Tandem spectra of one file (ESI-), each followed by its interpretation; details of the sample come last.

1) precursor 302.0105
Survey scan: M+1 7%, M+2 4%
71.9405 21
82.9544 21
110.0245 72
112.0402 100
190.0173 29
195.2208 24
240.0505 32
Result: No formula scored well. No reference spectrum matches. RT = 8.3 min CE 57.

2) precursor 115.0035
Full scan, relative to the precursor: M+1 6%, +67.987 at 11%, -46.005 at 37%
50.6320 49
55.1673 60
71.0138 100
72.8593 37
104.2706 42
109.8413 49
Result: Ion formula C4H3O4-; adduct and structure open. A better scan would help confirm this. Much of the strong signal is not assigned to this ion. RT = 8.3 min CE 57.

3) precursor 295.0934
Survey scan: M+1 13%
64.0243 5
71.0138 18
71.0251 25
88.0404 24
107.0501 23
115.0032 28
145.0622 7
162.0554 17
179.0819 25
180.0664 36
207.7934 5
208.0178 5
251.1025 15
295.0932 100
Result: [M-H]- of C13H16N2O6; probably Tyrosyl-Aspartate, NC(Cc1ccc(O)cc1)C(=O)NC(CC(=O)O)C(=O)O or a near isomer. RT = 8.3 min CE 57.
Peak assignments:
71.0138 C3H3O2-
71.0251 C2H3N2O-
88.0404 C3H6NO2-
107.0501 C7H7O-
115.0032 C4H3O4-
145.0622 C5H9N2O3-
162.0554 C9H8NO2-
179.0819 C9H11N2O2-
180.0664 C9H10NO3-
295.0932 precursor
Chance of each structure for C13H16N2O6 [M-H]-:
Tyrosyl-Aspartate, NC(Cc1ccc(O)cc1)C(=O)NC(CC(=O)O)C(=O)O 0.75
something else 0.25

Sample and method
Species: Homo sapiens
MS platform: Thermo Q Exactive HF hybrid Orbitrap
Sample: time: 4 days; strain: A549; treatment: mock infection (DMEM only); material: A549 cells; genotype: Human
Data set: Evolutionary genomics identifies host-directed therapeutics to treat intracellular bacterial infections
